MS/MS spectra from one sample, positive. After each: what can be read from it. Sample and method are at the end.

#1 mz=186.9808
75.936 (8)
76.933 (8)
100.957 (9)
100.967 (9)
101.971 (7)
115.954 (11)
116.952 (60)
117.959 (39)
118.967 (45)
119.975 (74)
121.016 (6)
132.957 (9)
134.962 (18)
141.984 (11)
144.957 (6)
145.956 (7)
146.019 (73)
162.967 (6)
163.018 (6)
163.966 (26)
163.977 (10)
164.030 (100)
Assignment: Likely inorganic or metal-containing ion. Confidence 0.80. Observed at 58 s.

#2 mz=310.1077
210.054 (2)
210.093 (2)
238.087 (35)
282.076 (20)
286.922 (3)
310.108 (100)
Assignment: Neutral losses: C2H4 to 282.076. Candidate ion formulas, none certain: C18H16NO4+, score 0.91. If C18H16NO4+: main product ions: 282.076 C16H12NO4+, 238.087 C15H12NO2+. Observed at 271 s.

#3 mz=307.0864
65.039 (2) (C5H5+)
93.034 (4) (C6H5O+)
95.061 (1)
103.995 (1)
108.044 (1)
120.045 (7) (C7H6NO+ (*c1ccc(NC=O)cc1))
122.071 (2) (C6H8N3+ (*Nc1nc(C)cc(C)n1))
123.079 (7) (C6H9N3+•)
124.087 (27) (C6H10N3+ (*Nc1nc(C)cc(C)n1))
136.040 (7) (C7H6NO2+)
138.055 (2) (C7H8NO2+)
148.051 (8) (C7H6N3O+)
184.007 (19) (C7H6NO3S+ (*S(=O)(=O)c1ccc(NC=O)cc1))
204.044 (35) (C6H10N3O3S+)
241.109 (13) (C13H13N4O+ loss of H2O2S)
307.086 (100) (C13H15N4O3S+ precursor)
Assignment: Likely Cc1cc(C)nc(NS(=O)(=O)c2ccc(NC=O)cc2)n1 (C13H14N4O3S, [M+H]+). Confidence 0.73. Observed at 315 s.
Structure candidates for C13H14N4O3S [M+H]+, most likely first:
- Cc1cc(C)nc(NS(=O)(=O)c2ccc(NC=O)cc2)n1, p=0.73
- other, p=0.27

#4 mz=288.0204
68.050 (4) (C4H6N+)
92.050 (14) (C6H6N+)
93.053 (16)
108.044 (31) (C6H6NO+)
109.048 (37)
132.014 (4)
156.011 (80) (C6H6NO2S+)
157.015 (100)
158.007 (10)
159.010 (13) (C6H7O3S+)
288.021 (37) (C10H11ClN3O3S+ precursor)
Assignment: [M+H]+ of C10H10ClN3O3S; best candidate, uncertain: Cc1onc(NS(=O)(=O)c2ccc(N)cc2)c1Cl. Confidence 0.65. Observed at 391 s.
Structure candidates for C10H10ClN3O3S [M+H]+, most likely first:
- Cc1onc(NS(=O)(=O)c2ccc(N)cc2)c1Cl, p=0.65
- other, p=0.35

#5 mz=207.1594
55.055 (16) (C4H7+)
57.070 (25) (C4H9+ (*CCCC))
83.086 (6) (C6H11+)
89.060 (100) (C4H9O2+ (*CCOCCO))
101.096 (12) (C6H13O+ (*CCOCCCC))
115.964 (8)
133.086 (14) (C6H13O3+ (*CCOCCOCCO))
145.122 (3)
151.097 (11) (C6H15O4+ (*OCCOCCOCCO))
Assignment: Likely Triethylene glycol monobutyl ether, CCCCOCCOCCOCCO (C10H22O4, [M+H]+). Likely class: Organooxygen compounds. Confidence 0.80. Observed at 406 s.
Structure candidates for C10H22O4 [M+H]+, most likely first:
- Triethylene glycol monobutyl ether, CCCCOCCOCCOCCO, p=0.80
- other, p=0.20

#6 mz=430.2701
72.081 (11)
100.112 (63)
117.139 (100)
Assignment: Candidate ion formulas, none certain: C24H36N3O4+, score 0.81. If right, neutral C24H35N3O4, [M+H]+. If C24H36N3O4+: fragments: 117.139 C6H17N2+, 100.112 C6H14N+, 72.081 C4H10N+. Observed at 664 s.

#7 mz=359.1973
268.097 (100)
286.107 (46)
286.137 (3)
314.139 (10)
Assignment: Best ion formula, uncertain: C20H27N2O4+. Some main peaks are unassigned, so the spectrum may be mixed. Observed at 679 s.

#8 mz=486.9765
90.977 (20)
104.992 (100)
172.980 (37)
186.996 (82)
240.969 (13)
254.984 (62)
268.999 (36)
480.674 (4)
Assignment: Reads as salt cluster ion (C10H12O10F3Na6+). Confidence 0.77. Observed at 862 s.

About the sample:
Instrument: Q Exactive
Preparation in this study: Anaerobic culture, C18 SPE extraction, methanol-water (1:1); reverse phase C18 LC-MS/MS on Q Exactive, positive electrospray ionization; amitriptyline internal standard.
Sample: method: C18 reverse phase, positive mode, Q Exactive; run type: pooled QC
Data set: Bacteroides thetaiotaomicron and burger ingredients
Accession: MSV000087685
